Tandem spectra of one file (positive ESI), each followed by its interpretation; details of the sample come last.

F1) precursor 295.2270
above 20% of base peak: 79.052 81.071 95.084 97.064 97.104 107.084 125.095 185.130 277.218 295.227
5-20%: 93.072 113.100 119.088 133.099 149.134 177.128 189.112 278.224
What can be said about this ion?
The ion is C18H31O3+. Much of the strong signal is not assigned to this ion. tR 3.7 min.

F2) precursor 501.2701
above 20% of base peak: 95.085 [C7H11+] 117.069 [C9H9+] 145.101 [C11H13+] 201.163 [C15H21+] 202.167
5-20%: 79.055 93.071 [C7H9+] 107.086 [C8H11+] 115.055 [C9H7+] 119.084 129.070 [C10H9+] 130.077 131.085 [C10H11+] 133.099 143.085 [C11H11+] 159.119 219.170 339.220
Identity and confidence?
Ion C25H41O10+, likely [M+H]+ of C25H40O10; structure open. tR 3.7 min.

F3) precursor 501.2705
above 20% of base peak: 201.164 [C15H21+]
5-20%: 81.070 [C6H9+] 91.055 [C7H7+] 93.070 [C7H9+] 95.085 [C7H11+] 102.067 105.070 [C8H9+] 107.086 [C8H11+] 117.071 119.085 [C9H11+] 131.085 [C10H11+] 132.092 133.104 145.101 [C11H13+] 159.117 [C12H15+] 202.166 259.204 [C18H27O+] 498.276
Which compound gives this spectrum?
Ion C25H41O10+, likely [M+H]+ of C25H40O10; structure open. tR 3.7 min.

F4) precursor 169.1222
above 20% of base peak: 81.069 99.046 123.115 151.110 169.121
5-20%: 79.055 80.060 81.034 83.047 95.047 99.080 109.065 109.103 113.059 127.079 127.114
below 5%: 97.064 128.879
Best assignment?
Ion formula probably C10H17O2+. May be an in-source fragment. tR 3.7 min.

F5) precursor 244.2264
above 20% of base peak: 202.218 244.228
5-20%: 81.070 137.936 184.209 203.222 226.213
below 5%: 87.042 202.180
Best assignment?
The ion is C14H30NO2+. A better scan would help confirm this. tR 3.7 min.

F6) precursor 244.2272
above 20% of base peak: 202.216 [C12H28NO+ loss of C2H2O] 244.228 [precursor]
5-20%: 87.045 123.118 173.129 203.223 226.178 226.214
below 5%: 79.052 127.107 134.096 156.134 183.150 200.192
Which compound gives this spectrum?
Ion formula probably C14H30NO2+. A better scan would help confirm this. tR 3.7 min.
Chance of each structure for C14H29NO2 [M+H]+: 28% N-lauroylethanolamine, CCCCCCCCCCCC(=O)NCCO | 72% none of these

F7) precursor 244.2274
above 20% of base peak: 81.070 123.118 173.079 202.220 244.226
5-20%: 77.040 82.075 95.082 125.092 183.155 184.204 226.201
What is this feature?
Ion formula probably C14H30NO2+. A better scan would help confirm this. tR 3.7 min.

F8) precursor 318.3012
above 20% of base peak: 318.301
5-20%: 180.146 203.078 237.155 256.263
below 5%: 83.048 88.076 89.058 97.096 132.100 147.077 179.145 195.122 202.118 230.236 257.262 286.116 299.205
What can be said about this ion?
Ion formula probably C18H40NO3+. A better scan would help confirm this. tR 3.7 min.

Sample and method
Species: Homo sapiens
Instrument: maXis
This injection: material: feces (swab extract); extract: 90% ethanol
Study: AMG 500 09202016
Keywords: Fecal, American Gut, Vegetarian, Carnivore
